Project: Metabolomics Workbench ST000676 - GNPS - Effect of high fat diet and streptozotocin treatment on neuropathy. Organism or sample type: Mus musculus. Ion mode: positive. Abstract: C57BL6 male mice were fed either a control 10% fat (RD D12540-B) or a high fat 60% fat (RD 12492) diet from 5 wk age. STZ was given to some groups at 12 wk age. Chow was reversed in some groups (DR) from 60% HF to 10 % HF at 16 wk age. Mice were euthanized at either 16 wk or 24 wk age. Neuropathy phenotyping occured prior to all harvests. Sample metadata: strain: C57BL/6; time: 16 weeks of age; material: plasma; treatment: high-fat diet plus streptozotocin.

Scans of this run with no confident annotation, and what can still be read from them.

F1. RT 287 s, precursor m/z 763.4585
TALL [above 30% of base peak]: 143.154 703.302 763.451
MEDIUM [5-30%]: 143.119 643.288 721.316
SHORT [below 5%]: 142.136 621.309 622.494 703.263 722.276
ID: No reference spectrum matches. No formula scored well. Low-mass fragments fit 143.154 C8H19N2+, 143.119 C7H15N2O+.

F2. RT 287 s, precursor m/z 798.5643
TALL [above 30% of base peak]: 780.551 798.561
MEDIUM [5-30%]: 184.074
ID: Likely formula C44H80NO9P ([M+H]+, ion C44H81NO9P+). Estimated probability 0.73.
Peak formulas, by exact mass: 798.561 C44H81NO9P+ (precursor); 780.551 C44H79NO8P+ (H2O lost); 184.074 C5H15NO4P+

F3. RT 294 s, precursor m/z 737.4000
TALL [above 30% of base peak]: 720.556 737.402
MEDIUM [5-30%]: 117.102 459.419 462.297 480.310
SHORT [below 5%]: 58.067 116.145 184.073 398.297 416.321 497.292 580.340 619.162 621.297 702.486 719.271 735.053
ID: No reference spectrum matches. No formula scored well. Low-mass fragments fit 117.102 C5H13N2O+, 116.145 C7H18N+.

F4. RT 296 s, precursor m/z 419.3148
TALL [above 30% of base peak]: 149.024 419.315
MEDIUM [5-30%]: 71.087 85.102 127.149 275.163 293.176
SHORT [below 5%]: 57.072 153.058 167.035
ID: Likely Diisononyl phthalate, CC(C)CCCCCCOC(=O)c1ccccc1C(=O)OCCCCCCC(C)C or a close isomer (C26H42O4, [M+H]+). Estimated probability 0.76.
Possible structures for C26H42O4 [M+H]+ (probability): 0.76 Diisononyl phthalate, CC(C)CCCCCCOC(=O)c1ccccc1C(=O)OCCCCCCC(C)C; 0.08 Bis(3,5,5-trimethylhexyl) phthalate, CC(CCOC(=O)c1ccccc1C(=O)OCCC(C)CC(C)(C)C)CC(C)(C)C; 0.16 something else
Peak formulas, by exact mass: 419.315 C26H43O4+ (precursor); 293.176 C17H25O4+; 275.163 C17H23O3+; 167.035 C8H7O4+; 149.024 C8H5O3+; 127.149 C9H19+; 85.102 C6H13+

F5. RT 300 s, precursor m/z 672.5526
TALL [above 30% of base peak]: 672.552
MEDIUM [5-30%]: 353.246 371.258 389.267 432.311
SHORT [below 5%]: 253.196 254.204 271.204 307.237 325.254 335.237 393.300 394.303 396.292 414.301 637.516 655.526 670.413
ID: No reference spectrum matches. Tentative formulas, best first: C42H74NO5+, score 0.83. If right, neutral C42H70O5, [M+NH4]+. Under C42H74NO5+: fragment formulas: 655.526 C42H71O5+, 637.516 C42H69O4+, 432.311 C26H42NO4+, 414.301 C26H40NO3+, 389.267 C24H37O4+, 371.258 C24H35O3+, 353.246 C24H33O2+, 335.237 C24H31O+, 325.254 C23H33O+, 271.204 C19H27O+, 253.196 C19H25+. Mass differences fit NH3 to 655.526, H2O + NH3 to 637.516.

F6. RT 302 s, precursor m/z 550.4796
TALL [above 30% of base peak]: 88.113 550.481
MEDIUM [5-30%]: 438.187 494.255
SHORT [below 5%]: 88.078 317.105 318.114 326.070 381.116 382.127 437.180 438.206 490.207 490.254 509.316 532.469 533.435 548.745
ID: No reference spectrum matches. Tentative formulas, best first: C34H64NO4+, score 0.12. Low-mass fragments fit 88.113 C5H14N+.

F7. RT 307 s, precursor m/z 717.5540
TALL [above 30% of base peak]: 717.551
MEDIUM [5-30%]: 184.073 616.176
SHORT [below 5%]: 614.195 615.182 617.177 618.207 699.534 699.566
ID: Ion formula probably C39H78N2O7P+. This ion alone may not settle the call.

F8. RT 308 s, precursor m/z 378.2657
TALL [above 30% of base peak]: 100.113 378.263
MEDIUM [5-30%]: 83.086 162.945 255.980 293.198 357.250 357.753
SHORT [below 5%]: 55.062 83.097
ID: Likely formula C22H35NO4 ([M+H]+, ion C22H36NO4+). Estimated probability 0.89.
Possible structures for C22H35NO4 [M+H]+ (probability): 0.18 CCCCCCCCOC(=O)c1ccccc1C(=O)OCCN(CC)CC; 0.82 something else
Peak formulas, by exact mass: 378.263 C22H36NO4+ (precursor); 100.113 C6H14N+; 83.086 C6H11+

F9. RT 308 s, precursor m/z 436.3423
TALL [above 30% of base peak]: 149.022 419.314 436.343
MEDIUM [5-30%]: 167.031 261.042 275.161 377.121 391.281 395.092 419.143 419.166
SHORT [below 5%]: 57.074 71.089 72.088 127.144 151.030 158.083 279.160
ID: Composition C26H46NO4+; not identified further. A better scan would help confirm this.

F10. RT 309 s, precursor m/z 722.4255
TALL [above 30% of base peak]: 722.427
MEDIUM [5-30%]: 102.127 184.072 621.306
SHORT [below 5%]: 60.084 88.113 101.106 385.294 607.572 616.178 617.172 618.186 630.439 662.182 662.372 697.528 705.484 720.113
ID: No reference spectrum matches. Tentative formulas, best first: C42H60NO9+, score 0.13. Low-mass fragments fit 102.127 C6H16N+, 101.106 C5H13N2+, 88.113 C5H14N+.

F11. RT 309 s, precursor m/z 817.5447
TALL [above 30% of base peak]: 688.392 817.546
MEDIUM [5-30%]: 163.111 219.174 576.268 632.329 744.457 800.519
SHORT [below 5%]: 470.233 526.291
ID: Ion formula probably C48H73N4O7+. A better scan would help confirm this. Estimated probability 0.69.
Peak formulas, by exact mass: 817.546 C48H73N4O7+ (precursor); 800.519 C48H70N3O7+ (NH3 lost); 744.457 C44H62N3O7+ (C4H11N lost); 688.392 C40H54N3O7+; 632.329 C36H46N3O7+; 576.268 C32H38N3O7+; 470.233 C30H32NO4+; 219.174 C15H23O+; 163.111 C11H15O+

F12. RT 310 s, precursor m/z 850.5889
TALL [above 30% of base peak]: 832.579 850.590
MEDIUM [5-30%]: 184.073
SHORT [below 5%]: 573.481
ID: Tentatively the lipid PC 40:6;O (C48H84NO9P, [M+H]+). A better scan would help confirm this. Estimated probability 0.68.
Peak formulas, by exact mass: 850.590 C48H85NO9P+ (precursor); 832.579 C48H83NO8P+ (H2O lost); 184.073 C5H15NO4P+

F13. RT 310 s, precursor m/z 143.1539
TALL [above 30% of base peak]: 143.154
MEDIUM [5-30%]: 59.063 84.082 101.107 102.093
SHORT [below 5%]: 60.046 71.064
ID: Ion formula probably C8H19N2+. A better scan would help confirm this.

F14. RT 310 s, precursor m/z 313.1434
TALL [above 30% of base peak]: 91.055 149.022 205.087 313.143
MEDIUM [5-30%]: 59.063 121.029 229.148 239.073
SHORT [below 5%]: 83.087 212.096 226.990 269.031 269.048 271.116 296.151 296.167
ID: Composition C19H21O4+; not identified further. A better scan would help confirm this. Estimated probability 0.93.
Peak formulas, by exact mass: 313.143 C19H21O4+ (precursor); 205.087 C12H13O3+; 121.029 C7H5O2+; 91.055 C7H7+

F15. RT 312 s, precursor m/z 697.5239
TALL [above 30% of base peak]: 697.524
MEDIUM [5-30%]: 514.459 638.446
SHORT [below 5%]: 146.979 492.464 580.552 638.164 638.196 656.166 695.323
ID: Ion formula probably C37H75N2NaO6P+. A better scan would help confirm this.

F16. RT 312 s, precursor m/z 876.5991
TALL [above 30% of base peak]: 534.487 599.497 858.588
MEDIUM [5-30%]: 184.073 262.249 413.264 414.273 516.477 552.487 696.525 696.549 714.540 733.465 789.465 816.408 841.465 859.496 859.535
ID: Tentatively the lipid Hex2Cer 34:2;O3 (C46H85NO14, [M+H]+). Estimated probability 0.66.
Peak formulas, by exact mass: 858.588 C46H84NO13+ (H2O lost); 714.540 C36H76NO12+; 534.487 C34H64NO3+; 516.477 C34H62NO2+

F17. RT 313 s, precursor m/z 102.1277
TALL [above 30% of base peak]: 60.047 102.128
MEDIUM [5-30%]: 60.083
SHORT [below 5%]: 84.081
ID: Ion formula probably C6H16N+. Much of the strong signal is not assigned to this ion.

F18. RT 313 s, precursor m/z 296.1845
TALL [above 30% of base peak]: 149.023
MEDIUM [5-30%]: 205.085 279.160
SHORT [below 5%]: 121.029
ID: [M+NH4]+ of C16H22O4; a weak lead is Dibutyl phthalate, CCCCOC(=O)c1ccccc1C(=O)OCCCC or something close to it. Estimated probability 0.53.
Possible structures for C16H22O4 [M+NH4]+ (probability): 0.53 Dibutyl phthalate, CCCCOC(=O)c1ccccc1C(=O)OCCCC; 0.03 Diisobutyl phthalate, CC(C)COC(=O)c1ccccc1C(=O)OCC(C)C; 0.44 something else
Peak formulas, by exact mass: 279.160 C16H23O4+ (NH3 lost); 149.023 C8H5O3+

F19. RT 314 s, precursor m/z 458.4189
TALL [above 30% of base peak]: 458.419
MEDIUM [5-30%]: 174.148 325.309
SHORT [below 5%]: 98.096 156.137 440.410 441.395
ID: Ion formula probably C27H56NO4+. A better scan would help confirm this. Estimated probability 0.69.
Peak formulas, by exact mass: 458.419 C27H56NO4+ (precursor); 441.395 C27H53O4+ (NH3 lost); 440.410 C27H54NO3+ (H2O lost); 325.309 C21H41O2+; 174.148 C9H20NO2+; 98.096 C6H12N+

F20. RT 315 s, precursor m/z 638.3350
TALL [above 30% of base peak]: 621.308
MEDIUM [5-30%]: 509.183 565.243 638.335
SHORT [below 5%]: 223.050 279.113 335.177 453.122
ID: Ion formula probably C33H54NO7P2+. Estimated probability 0.59.
Possible structures for C33H50O7P2 [M+NH4]+ (probability): 0.39 CC(C)(C)c1ccc(OP2OCC3(CO2)COP(=O)(Oc2ccc(C(C)(C)C)cc2C(C)(C)C)OC3)c(C(C)(C)C)c1; 0.61 something else
Peak formulas, by exact mass: 638.335 C33H54NO7P2+ (precursor); 621.308 C33H51O7P2+ (NH3 lost); 509.183 C25H35O7P2+; 453.122 C21H27O7P2+

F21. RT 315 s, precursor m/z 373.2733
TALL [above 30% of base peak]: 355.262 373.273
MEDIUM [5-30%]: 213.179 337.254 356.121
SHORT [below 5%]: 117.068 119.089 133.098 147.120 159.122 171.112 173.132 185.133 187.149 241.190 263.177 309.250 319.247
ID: Likely formula C24H36O3 ([M+H]+, ion C24H37O3+). Estimated probability 0.79.
Peak formulas, by exact mass: 373.273 C24H37O3+ (precursor); 355.262 C24H35O2+ (H2O lost); 337.254 C24H33O+ (2 H2O lost); 187.149 C14H19+; 185.133 C14H17+; 173.132 C13H17+

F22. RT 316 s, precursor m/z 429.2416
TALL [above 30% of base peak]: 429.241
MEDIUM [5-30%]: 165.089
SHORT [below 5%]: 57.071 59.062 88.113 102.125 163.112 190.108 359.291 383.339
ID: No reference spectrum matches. No formula scored well. Low-mass fragments fit 163.112 C11H15O+, 88.113 C5H14N+.

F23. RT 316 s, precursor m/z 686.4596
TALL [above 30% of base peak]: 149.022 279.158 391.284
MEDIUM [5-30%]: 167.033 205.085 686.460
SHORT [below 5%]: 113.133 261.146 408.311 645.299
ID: Ion formula probably C40H64NO8+. This ion alone may not settle the call. Estimated probability 0.77.
Peak formulas, by exact mass: 686.460 C40H64NO8+ (precursor); 391.284 C24H39O4+; 279.158 C16H23O4+; 205.085 C12H13O3+; 167.033 C8H7O4+

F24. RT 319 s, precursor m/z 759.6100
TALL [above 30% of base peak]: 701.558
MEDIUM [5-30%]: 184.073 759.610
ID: Ion formula probably C44H85N2NaO4P+. A better scan would help confirm this. Estimated probability 0.71.
Peak formulas, by exact mass: 759.610 C44H85N2NaO4P+ (precursor); 701.558 C42H79NaO4P+ (C2H6N2 lost)

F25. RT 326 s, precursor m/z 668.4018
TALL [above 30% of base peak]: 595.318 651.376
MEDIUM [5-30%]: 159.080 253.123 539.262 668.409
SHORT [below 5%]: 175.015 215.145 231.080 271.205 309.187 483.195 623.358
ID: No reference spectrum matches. Tentative formulas, best first: C41H54N3O5+, score 0.16. Mass differences fit NH3 to 651.376.
